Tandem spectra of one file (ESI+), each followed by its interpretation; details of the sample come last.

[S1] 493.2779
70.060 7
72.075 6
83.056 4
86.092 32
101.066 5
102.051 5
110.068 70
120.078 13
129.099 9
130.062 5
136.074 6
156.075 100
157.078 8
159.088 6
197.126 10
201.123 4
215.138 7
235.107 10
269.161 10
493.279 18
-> Ion formula probably C23H37N6O6+. It comes off at 216 s.
Peak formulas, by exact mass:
- 493.279 = C23H37N6O6+ precursor
- 269.161 = C12H21N4O3+
- 235.107 = C12H15N2O3+
- 215.138 = C10H19N2O3+
- 201.123 = C9H17N2O3+
- 197.126 = C8H15N5O+•
- 159.088 = C5H11N4O2+
- 130.062 = C4H8N3O2+

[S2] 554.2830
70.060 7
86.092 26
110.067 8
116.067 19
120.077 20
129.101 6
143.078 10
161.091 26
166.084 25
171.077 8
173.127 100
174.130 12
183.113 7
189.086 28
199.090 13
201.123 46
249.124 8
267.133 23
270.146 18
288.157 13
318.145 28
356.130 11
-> Ion C25H40N5O9+, likely [M+H]+ of C25H39N5O9; structure open. It comes off at 222 s.
Peak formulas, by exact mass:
- 318.145 = C16H20N3O4+
- 270.146 = C12H20N3O4+
- 267.133 = C13H19N2O4+
- 249.124 = C13H17N2O3+
- 201.123 = C9H17N2O3+
- 189.086 = C7H13N2O4+
- 183.113 = C9H15N2O2+
- 171.077 = C7H11N2O3+
Ranked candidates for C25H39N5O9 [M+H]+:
- CC(C)CC(NC(=O)C(N)CO)C(=O)NC(CO)C(=O)NC(C(=O)NC(Cc1ccccc1)C(=O)O)C(C)O (in silico) 7%
- CCC(C)C(NC(=O)C(N)CO)C(=O)NC(CO)C(=O)NC(C(=O)NC(Cc1ccccc1)C(=O)O)C(C)O (in silico) 4%
- not listed 89%

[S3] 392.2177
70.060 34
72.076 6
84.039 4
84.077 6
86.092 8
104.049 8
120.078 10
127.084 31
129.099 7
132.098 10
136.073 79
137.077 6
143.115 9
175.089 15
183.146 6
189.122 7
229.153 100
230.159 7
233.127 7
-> Ion formula probably C20H30N3O5+. A better scan would help confirm this. It comes off at 208 s.

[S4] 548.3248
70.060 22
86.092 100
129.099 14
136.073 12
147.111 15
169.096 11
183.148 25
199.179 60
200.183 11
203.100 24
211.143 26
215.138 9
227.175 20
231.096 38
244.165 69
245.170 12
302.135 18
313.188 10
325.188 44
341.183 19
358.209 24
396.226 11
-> Ion formula probably C27H50NO8S+. The call may need more than this one scan. Much of the strong signal is not assigned to this ion. It comes off at 222 s.

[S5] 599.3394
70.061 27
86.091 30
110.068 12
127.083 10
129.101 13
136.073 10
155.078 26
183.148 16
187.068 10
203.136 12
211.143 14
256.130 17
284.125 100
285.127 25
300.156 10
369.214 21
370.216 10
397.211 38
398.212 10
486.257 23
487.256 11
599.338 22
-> Ion formula probably C27H47N6O9+. It comes off at 219 s.
Peak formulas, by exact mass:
- 599.338 = C27H47N6O9+ precursor
- 487.256 = C25H35N4O6+
- 397.211 = C20H31NO7+•
- 256.130 = C11H18N3O4+

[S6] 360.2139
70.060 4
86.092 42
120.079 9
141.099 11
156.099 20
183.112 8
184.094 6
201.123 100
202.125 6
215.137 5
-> Ion C16H30N3O6+, likely [M+H]+ of C16H29N3O6; structure open. A better scan would help confirm this. It comes off at 225 s.
Peak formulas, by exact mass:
- 201.123 = C9H17N2O3+

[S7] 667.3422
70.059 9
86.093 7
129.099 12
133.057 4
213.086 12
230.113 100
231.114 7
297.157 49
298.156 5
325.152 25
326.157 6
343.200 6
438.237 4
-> Ion formula probably C29H47N8O10+. It comes off at 217 s.
Peak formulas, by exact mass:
- 343.200 = C16H23N8O+
- 325.152 = C15H17N8O+
- 230.113 = C9H16N3O4+
- 213.086 = C9H13N2O4+

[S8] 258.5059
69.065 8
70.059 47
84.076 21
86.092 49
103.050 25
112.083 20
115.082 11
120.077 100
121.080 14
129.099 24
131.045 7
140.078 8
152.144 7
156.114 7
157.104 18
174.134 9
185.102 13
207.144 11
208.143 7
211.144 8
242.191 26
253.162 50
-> No formula scored well. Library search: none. It comes off at 220 s.

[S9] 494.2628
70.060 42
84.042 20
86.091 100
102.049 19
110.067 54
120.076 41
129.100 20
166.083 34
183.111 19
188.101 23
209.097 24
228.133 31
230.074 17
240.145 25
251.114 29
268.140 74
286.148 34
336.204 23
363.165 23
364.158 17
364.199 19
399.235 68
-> No formula scored well. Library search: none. It comes off at 207 s.

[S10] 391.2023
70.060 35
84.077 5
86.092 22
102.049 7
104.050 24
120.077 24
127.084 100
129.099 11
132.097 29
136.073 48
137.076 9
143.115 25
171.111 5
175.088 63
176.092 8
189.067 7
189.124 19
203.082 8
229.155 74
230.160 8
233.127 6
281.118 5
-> Ion formula probably C16H31N4O5S+. A better scan would help confirm this. It comes off at 208 s.

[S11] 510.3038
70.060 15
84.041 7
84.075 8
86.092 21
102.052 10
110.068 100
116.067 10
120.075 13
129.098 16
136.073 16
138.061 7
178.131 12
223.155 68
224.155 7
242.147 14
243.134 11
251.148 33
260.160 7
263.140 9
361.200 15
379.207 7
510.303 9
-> Ion C23H40N7O6+, likely [M+H]+ of C23H39N7O6; structure open. A better scan would help confirm this. It comes off at 204 s.
Peak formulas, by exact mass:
- 510.303 = C23H40N7O6+ precursor
- 379.207 = C17H27N6O4+
- 263.140 = C14H19N2O3+
- 260.160 = C11H22N3O4+
- 251.148 = C11H23O6+
- 223.155 = C11H19N4O+
- 178.131 = C5H16N5O2+

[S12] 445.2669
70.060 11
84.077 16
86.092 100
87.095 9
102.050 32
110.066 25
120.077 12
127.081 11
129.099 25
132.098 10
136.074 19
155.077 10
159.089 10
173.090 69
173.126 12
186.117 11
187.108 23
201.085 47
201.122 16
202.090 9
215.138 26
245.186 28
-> Ion formula probably C20H37N4O7+. The call may need more than this one scan. Much of the strong signal is not assigned to this ion. It comes off at 220 s.

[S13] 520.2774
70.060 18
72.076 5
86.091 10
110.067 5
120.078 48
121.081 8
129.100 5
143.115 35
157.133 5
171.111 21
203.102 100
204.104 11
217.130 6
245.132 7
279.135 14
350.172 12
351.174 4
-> Ion C25H38N5O7+, likely [M+H]+ of C25H37N5O7; structure open. It comes off at 214 s.
Peak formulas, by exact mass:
- 279.135 = C14H19N2O4+
- 245.132 = C19H17+
- 203.102 = C8H15N2O4+
- 157.133 = C8H17N2O+

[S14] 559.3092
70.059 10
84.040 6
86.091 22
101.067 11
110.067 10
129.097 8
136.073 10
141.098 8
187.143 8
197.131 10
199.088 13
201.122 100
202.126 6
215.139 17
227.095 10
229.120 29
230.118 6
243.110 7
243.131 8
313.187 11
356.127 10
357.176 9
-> Ion C24H43N6O9+, likely [M+H]+ of C24H42N6O9; structure open. It comes off at 218 s.
Peak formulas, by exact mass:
- 357.176 = C15H25N4O6+
- 243.131 = C6H19N4O6+
- 243.110 = C9H15N4O4+
- 230.118 = C14H16NO2+
- 229.120 = C11H13N6+
- 215.139 = C10H19N2O3+

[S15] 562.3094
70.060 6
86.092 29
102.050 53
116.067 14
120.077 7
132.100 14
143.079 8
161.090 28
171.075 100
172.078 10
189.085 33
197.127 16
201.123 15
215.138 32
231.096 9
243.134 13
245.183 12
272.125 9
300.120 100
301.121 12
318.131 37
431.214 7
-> Ion C24H44N5O10+, likely [M+H]+ of C24H43N5O10; structure open. It comes off at 227 s.
Peak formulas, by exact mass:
- 431.214 = C18H31N4O8+
- 318.131 = C14H22O8+•
- 300.120 = C12H18N3O6+
- 243.134 = C11H19N2O4+
- 215.138 = C10H19N2O3+
- 201.123 = C9H17N2O3+
- 197.127 = C8H15N5O+•
- 171.075 = C5H9N5O2+•

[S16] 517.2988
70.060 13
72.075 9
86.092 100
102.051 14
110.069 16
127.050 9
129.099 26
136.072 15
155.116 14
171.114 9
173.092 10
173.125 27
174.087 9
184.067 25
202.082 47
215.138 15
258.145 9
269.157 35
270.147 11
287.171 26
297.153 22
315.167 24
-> Ion C22H41N6O8+, likely [M+H]+ of C22H40N6O8; structure open. A better scan would help confirm this. It comes off at 207 s.
Peak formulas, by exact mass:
- 315.167 = C13H23N4O5+
- 287.171 = C12H23N4O4+
- 269.157 = C7H21N6O5+
- 258.145 = C11H20N3O4+
- 202.082 = C7H12N3O4+
- 174.087 = C6H12N3O3+
- 173.092 = C7H13N2O3+
- 136.072 = C3H10N3O3+
- 127.050 = C5H7N2O2+

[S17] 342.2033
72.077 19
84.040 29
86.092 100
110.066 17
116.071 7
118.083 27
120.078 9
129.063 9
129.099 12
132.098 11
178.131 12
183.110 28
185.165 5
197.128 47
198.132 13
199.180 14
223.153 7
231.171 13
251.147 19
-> Ion formula probably C16H28N3O5+. Another ion of the same compound would help confirm this. Much of the strong signal is not assigned to this ion. It comes off at 230 s.

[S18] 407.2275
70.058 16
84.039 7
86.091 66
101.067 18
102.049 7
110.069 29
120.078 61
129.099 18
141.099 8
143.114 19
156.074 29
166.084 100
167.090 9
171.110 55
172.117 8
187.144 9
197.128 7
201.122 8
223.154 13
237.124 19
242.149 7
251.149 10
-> Ion formula probably C20H31N4O5+. A better scan would help confirm this. It comes off at 223 s.

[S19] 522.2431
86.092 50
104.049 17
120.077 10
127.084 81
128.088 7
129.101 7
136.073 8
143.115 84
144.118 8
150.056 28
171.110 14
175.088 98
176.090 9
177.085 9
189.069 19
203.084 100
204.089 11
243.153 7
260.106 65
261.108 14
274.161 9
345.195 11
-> Ion formula probably C21H40N5O6S2+. It comes off at 230 s.
Peak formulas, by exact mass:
- 345.195 = C15H29N4O3S+
- 274.161 = C17H24NS+
- 243.153 = C12H23N2OS+
- 203.084 = C8H15N2O2S+
- 104.049 = C7H6N+

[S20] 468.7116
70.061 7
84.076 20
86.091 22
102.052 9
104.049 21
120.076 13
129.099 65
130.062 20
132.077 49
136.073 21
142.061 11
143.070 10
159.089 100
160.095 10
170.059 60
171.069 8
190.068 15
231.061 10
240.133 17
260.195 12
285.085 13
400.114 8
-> Low-mass fragments fit 143.070 C7H11O3+, 142.061 C5H8N3O2+, 104.049 C7H6N+. No formula scored well. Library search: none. It comes off at 228 s.

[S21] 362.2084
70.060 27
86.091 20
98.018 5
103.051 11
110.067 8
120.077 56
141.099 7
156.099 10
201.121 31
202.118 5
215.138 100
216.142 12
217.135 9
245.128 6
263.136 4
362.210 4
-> Tentatively Phe-Pro-Val, CC(C)C(NC(=O)C1CCCN1C(=O)C(N)Cc1ccccc1)C(=O)O or a related isomer (C19H27N3O4, [M+H]+). It comes off at 220 s.
Peak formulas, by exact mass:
- 362.210 = C19H28N3O4+ precursor
- 245.128 = C14H17N2O2+
- 217.135 = C13H17N2O+
- 215.138 = C10H19N2O3+
- 202.118 = C8H16N3O3+
- 103.051 = C3H7N2O2+
Ranked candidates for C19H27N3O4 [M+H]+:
- Phe-Pro-Val, CC(C)C(NC(=O)C1CCCN1C(=O)C(N)Cc1ccccc1)C(=O)O 61%
- not listed 39%

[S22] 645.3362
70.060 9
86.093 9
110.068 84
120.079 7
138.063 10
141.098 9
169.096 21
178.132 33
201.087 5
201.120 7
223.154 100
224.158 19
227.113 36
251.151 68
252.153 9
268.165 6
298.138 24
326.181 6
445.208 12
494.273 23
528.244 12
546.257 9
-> Ion formula probably C32H46N5O9+. The selected precursor is its M+1 isotope peak. It comes off at 229 s.

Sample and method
Sample origin: Homo sapiens
MS platform: maXis
Preparation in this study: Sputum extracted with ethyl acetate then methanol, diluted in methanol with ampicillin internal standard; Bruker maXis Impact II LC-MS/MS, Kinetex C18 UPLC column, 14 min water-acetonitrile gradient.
Material: sputum
Clinical group: cystic fibrosis
Method: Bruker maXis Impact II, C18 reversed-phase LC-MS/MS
Extract: ethyl acetate and methanol
Dataset: Longitudinal CF Sputum Samples
MassIVE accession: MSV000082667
